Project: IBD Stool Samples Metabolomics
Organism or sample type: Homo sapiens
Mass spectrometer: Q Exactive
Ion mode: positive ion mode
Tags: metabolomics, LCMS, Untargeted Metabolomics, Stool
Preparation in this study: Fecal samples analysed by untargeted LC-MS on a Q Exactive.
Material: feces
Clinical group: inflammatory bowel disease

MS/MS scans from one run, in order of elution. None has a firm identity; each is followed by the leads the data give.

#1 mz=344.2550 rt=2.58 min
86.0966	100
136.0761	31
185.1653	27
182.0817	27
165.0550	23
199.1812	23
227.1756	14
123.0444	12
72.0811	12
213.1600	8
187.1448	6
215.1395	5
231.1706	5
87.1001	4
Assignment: Best ion formula, uncertain: C17H34N3O4+. Estimated probability 0.56.
Chance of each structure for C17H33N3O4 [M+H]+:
- Leu-Ile-Val, CCC(C)C(NC(=O)C(N)CC(C)C)C(=O)NC(C(=O)O)C(C)C, p=0.06
- Ile-Ile-Val, CCC(C)C(N)C(=O)NC(C(=O)NC(C(=O)O)C(C)C)C(C)CC, p=0.05
- Leu-Leu-Val, CC(C)CC(N)C(=O)NC(CC(C)C)C(=O)NC(C(=O)O)C(C)C, p=0.05
- Leu-Val-Ile, CCC(C)C(NC(=O)C(NC(=O)C(N)CC(C)C)C(C)C)C(=O)O, p=0.04
- Ile-Leu-Val, CCC(C)C(N)C(=O)NC(CC(C)C)C(=O)NC(C(=O)O)C(C)C, p=0.03
- other, p=0.77
Assigned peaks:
- 72.0811 C4H10N+
- 86.0966 C5H12N+
- 123.0444 C7H7O2+
- 136.0761 C8H10NO+
- 165.0550 C9H9O3+
- 182.0817 C9H12NO3+
- 185.1653 C10H21N2O+
- 187.1448 C9H19N2O2+
- 199.1812 C11H23N2O+
- 213.1600 C11H21N2O2+
- 215.1395 C10H19N2O3+
- 227.1756 C12H23N2O2+
- 231.1706 C11H23N2O3+

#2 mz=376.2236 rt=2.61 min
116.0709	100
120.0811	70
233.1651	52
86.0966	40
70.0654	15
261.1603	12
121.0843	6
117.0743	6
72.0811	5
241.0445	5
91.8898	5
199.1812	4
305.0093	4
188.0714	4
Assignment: Tentatively Leu-Phe-Pro, CC(C)CC(N)C(=O)NC(Cc1ccccc1)C(=O)N1CCCC1C(=O)O or a related isomer (C20H29N3O4, [M+H]+). Likely class: Carboxylic acids and derivatives. Estimated probability 0.52.
Chance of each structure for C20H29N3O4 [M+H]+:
- Leu-Phe-Pro, CC(C)CC(N)C(=O)NC(Cc1ccccc1)C(=O)N1CCCC1C(=O)O, p=0.25
- Ile-Phe-Pro, CCC(C)C(N)C(=O)NC(Cc1ccccc1)C(=O)N1CCCC1C(=O)O, p=0.09
- Phe-Leu-Pro, CC(C)CC(NC(=O)C(N)Cc1ccccc1)C(=O)N1CCCC1C(=O)O, p=0.04
- Phe-Ile-Pro, CCC(C)C(NC(=O)C(N)Cc1ccccc1)C(=O)N1CCCC1C(=O)O, p=0.04
- other, p=0.58
Assigned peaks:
- 70.0654 C4H8N+
- 72.0811 C4H10N+
- 86.0966 C5H12N+
- 116.0709 C5H10NO2+
- 120.0811 C8H10N+
- 199.1812 C11H23N2O+
- 233.1651 C14H21N2O+
- 261.1603 C15H21N2O2+

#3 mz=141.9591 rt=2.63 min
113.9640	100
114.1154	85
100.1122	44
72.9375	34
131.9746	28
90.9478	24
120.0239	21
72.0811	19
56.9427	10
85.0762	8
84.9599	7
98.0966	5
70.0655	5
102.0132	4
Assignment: Likely inorganic or metal-containing ion. Estimated probability 0.80.

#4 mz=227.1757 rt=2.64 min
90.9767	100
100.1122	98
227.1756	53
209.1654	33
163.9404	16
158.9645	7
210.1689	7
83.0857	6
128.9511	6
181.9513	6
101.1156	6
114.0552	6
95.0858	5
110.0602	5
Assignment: Ion formula C12H23N2O2+; adduct and structure open. This scan alone may not settle the call. Estimated probability 0.98.
Assigned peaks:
- 83.0857 C6H11+
- 95.0858 C7H11+
- 100.1122 C6H14N+
- 110.0602 C6H8NO+
- 114.0552 C5H8NO2+
- 209.1654 C12H21N2O+ loss of H2O
- 227.1756 precursor

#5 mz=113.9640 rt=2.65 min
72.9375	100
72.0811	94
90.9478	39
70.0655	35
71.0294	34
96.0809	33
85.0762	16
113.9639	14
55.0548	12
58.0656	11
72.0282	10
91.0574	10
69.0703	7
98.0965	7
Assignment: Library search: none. No formula scored well.

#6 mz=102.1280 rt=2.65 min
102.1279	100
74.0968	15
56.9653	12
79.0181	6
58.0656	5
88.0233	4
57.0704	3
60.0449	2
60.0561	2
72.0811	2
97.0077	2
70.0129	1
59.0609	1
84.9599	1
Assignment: [M+H]+ of C6H15N; best candidate, uncertain: Triethylamine, CCN(CC)CC.

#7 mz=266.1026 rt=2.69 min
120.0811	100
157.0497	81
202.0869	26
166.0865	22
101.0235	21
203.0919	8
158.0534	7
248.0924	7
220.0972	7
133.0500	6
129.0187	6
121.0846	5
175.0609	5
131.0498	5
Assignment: Likely N-succinyl-phenylalanine, O=C(O)CCC(=O)NC(Cc1ccccc1)C(=O)O (C13H15NO5, [M+H]+). Likely class: Carboxylic acids and derivatives. Estimated probability 0.71.
Chance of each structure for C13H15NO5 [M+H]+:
- N-succinyl-phenylalanine, O=C(O)CCC(=O)NC(Cc1ccccc1)C(=O)O, p=0.71
- other, p=0.29
Assigned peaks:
- 101.0235 C4H5O3+ (*C(=O)CCC(=O)O)
- 120.0811 C8H10N+ phenylalanine immonium
- 129.0187 C5H5O4+
- 131.0498 C9H7O+
- 133.0500 C5H9O4+
- 157.0497 C7H9O4+
- 166.0865 C9H12NO2+ (*NC(Cc1ccccc1)C(=O)O)
- 175.0609 C7H11O5+ loss of C6H5N
- 202.0869 C12H12NO2+ loss of CH2O2 + H2O
- 220.0972 C12H14NO3+ loss of CH2O2
- 248.0924 C13H14NO4+ loss of H2O

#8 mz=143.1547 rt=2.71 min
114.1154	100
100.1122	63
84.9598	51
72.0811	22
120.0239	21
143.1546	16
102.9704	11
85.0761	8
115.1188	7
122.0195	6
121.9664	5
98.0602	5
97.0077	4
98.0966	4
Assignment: Likely formula C8H18N2 ([M+H]+, ion C8H19N2+). Estimated probability 0.74.
Assigned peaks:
- 72.0811 C4H10N+ loss of C4H9N
- 85.0761 C4H9N2+ loss of C4H10
- 98.0966 C6H12N+ loss of C2H7N
- 100.1122 C6H14N+ loss of C2H5N
- 143.1546 precursor

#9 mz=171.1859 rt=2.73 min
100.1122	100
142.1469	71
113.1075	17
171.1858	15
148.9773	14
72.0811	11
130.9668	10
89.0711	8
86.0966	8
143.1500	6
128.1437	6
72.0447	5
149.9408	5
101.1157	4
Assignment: Likely formula C10H22N2 ([M+H]+, ion C10H23N2+). Estimated probability 0.88.
Chance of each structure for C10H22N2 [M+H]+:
- N,N,N',N'-tetraethylethene-1,2-diamine, CCN(C=CN(CC)CC)CC, p=0.17
- other, p=0.83
Assigned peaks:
- 72.0811 C4H10N+ loss of C6H13N
- 86.0966 C5H12N+ loss of C5H11N
- 100.1122 C6H14N+ loss of C4H9N
- 113.1075 C6H13N2+ loss of C4H10
- 128.1437 C8H18N+ loss of C2H5N
- 171.1858 precursor

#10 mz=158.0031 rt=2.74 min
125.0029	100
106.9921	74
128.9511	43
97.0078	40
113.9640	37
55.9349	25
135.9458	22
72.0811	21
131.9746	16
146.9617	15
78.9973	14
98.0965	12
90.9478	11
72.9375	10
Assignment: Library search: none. No formula scored well.

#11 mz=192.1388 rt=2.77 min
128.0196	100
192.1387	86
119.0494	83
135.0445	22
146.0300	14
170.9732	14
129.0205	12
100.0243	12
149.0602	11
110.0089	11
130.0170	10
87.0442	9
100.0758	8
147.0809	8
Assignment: Best ion formula, uncertain: C12H18NO+. Much of the strong signal is not assigned to this ion.

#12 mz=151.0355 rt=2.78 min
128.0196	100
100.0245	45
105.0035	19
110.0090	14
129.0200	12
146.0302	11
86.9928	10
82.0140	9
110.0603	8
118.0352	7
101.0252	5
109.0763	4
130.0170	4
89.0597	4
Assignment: Likely magnesium adduct ion: MgC5H7N2O2+. Estimated probability 0.79.

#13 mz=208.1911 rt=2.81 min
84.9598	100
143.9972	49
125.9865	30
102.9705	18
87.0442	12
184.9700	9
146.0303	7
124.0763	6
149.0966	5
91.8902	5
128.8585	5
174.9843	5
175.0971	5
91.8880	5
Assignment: Best ion formula, uncertain: C10H26NO3+. Another ion of the same compound would help confirm this. Much of the strong signal is not assigned to this ion.

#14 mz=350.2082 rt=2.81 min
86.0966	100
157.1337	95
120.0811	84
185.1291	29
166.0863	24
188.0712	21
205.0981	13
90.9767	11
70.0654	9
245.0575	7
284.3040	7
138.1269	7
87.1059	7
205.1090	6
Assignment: Tentatively Ala-Leu-Phe, CC(C)CC(NC(=O)C(C)N)C(=O)NC(Cc1ccccc1)C(=O)O or a related isomer (C18H27N3O4, [M+H]+). Estimated probability 0.53.
Chance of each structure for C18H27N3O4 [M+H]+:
- Ala-Leu-Phe, CC(C)CC(NC(=O)C(C)N)C(=O)NC(Cc1ccccc1)C(=O)O, p=0.40
- Ala-Ile-Phe, CCC(C)C(NC(=O)C(C)N)C(=O)NC(Cc1ccccc1)C(=O)O, p=0.04
- Ala-Phe-Leu, CC(C)CC(NC(=O)C(Cc1ccccc1)NC(=O)C(C)N)C(=O)O, p=0.03
- other, p=0.53
Assigned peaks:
- 70.0654 C4H8N+
- 86.0966 C5H12N+
- 120.0811 C8H10N+
- 157.1337 C8H17N2O+
- 166.0863 C9H12NO2+
- 185.1291 C9H17N2O2+
- 188.0712 C11H10NO2+
- 205.0981 C11H13N2O2+

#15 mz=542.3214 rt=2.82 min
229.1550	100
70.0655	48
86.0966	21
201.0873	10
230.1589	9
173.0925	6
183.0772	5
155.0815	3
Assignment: Best ion formula, uncertain: C25H44N5O8+. Estimated probability 0.90.
Assigned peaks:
- 70.0655 C4H8N+
- 86.0966 C5H12N+
- 173.0925 C7H13N2O3+
- 183.0772 C8H11N2O3+
- 201.0873 C8H13N2O4+
- 229.1550 C11H21N2O3+
